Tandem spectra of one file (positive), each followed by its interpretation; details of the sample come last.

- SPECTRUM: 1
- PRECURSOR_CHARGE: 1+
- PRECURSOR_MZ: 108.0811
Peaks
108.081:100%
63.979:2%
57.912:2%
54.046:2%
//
Tentative composition C7H10N+. May be an in-source fragment. Retention time: 19.2 min. Energy setting: 35.

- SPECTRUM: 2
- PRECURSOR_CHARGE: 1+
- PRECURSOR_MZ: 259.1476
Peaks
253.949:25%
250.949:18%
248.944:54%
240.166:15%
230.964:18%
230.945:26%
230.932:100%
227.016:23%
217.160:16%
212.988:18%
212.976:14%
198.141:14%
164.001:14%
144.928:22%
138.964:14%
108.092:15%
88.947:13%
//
Reads as inorganic or metal-containing ion. This scan alone may not settle the call. Confidence 0.78. Retention time: 19.1 min. Energy setting: 35.

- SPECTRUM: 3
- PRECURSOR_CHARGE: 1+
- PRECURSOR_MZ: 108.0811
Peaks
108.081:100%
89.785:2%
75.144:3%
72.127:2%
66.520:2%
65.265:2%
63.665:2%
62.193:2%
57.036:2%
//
Tentative composition C7H10N+. May be an in-source fragment. Retention time: 19.4 min. Energy setting: 35.

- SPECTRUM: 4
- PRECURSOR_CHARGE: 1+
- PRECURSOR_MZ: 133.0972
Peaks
92.088:13%
89.108:14% <C4H13N2+ loss of CO2>
88.022:18%
72.082:100% <C4H10N+ loss of CH3NO2>
63.925:15%
63.917:15%
54.921:12%
//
Composition C5H13N2O2+; not identified further. This scan alone may not settle the call. Confidence 0.94. Retention time: 19.3 min. Energy setting: 35.

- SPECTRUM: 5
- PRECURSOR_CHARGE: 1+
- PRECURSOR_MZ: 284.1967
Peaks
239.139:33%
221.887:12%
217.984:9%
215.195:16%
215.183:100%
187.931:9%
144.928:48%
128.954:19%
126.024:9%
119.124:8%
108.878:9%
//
Reads as inorganic or metal-containing ion. This scan alone may not settle the call. Confidence 0.78. Retention time: 19.2 min. Energy setting: 35.

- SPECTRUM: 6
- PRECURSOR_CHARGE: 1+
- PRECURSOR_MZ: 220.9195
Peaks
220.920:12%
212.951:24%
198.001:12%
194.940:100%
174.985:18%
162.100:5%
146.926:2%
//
Reads as inorganic or metal-containing ion. Confidence 0.80. Retention time: 19.2 min. Energy setting: 35.

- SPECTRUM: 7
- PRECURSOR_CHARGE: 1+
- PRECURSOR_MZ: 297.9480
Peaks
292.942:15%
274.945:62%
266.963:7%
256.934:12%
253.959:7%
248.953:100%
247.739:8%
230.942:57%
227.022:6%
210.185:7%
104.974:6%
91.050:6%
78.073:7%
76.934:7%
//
Reads as inorganic or metal-containing ion. Confidence 0.80. Retention time: 19.2 min. Energy setting: 35.

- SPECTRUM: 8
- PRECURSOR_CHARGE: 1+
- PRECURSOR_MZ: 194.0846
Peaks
194.085:100% <C7H16NO3S+ (precursor)>
170.976:3%
170.926:1%
147.081:3%
141.022:5%
135.044:22%
123.011:20% <C3H7O3S+ loss of C4H9N>
72.082:66% <C4H10N+>
71.074:7%
59.050:3%
58.066:7% <C3H8N+>
//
Tentative composition C7H16NO3S+. Confidence 0.77. Retention time: 19.1 min. Energy setting: 35.

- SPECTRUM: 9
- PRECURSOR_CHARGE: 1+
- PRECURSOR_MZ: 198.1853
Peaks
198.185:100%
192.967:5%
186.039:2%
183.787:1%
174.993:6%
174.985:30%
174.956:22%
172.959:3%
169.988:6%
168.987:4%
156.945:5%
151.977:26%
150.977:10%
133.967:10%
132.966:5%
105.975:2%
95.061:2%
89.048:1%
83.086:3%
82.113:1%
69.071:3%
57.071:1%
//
Reads as inorganic or metal-containing ion. Confidence 0.80. The spectrum may be mixed. Retention time: 19.3 min. Energy setting: 35.

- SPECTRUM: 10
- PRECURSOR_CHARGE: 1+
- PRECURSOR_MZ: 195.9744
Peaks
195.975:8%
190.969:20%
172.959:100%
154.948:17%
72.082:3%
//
Reads as inorganic or metal-containing ion. Confidence 0.80. Retention time: 19.4 min. Energy setting: 35.

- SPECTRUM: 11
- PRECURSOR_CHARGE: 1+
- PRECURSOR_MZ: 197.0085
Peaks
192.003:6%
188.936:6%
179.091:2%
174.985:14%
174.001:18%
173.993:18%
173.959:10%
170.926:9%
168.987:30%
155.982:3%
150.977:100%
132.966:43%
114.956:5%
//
Reads as inorganic or metal-containing ion. Confidence 0.80. Retention time: 19.3 min. Energy setting: 35.

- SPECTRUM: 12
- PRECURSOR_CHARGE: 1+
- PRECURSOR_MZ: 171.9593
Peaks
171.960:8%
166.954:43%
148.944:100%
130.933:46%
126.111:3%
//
Reads as inorganic or metal-containing ion. Confidence 0.80. Retention time: 19.2 min. Energy setting: 35.

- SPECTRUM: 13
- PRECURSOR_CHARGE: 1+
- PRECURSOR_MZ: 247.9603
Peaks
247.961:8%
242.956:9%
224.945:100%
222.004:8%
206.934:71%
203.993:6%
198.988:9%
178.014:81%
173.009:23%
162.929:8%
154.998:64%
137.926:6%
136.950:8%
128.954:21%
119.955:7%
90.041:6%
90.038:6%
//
Reads as inorganic or metal-containing ion. Confidence 0.80. Retention time: 19.3 min. Energy setting: 35.

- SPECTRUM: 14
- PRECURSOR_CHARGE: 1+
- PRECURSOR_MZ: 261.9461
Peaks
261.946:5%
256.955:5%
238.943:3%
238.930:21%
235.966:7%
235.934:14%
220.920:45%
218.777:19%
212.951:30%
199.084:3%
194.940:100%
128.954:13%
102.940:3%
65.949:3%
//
Reads as inorganic or metal-containing ion. Confidence 0.80. Retention time: 19.3 min. Energy setting: 35.

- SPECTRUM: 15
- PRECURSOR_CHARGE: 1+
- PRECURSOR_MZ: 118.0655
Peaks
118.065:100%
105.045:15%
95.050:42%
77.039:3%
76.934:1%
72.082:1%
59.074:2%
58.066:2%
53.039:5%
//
Tentative composition C8H8N+. Retention time: 19.1 min. Energy setting: 35.

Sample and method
MS platform: Q Exactive
Dose: 90 nM
Latitude and longitude as deposited: 48.15 N, 123.01 W
Method: HILIC positive mode DDA
Material: marine particulate matter on filter
Treatment: 13C7,15N-labelled homarine
Time: 12 hours
Setting: Puget Sound seawater, 8 m depth, summer
Study: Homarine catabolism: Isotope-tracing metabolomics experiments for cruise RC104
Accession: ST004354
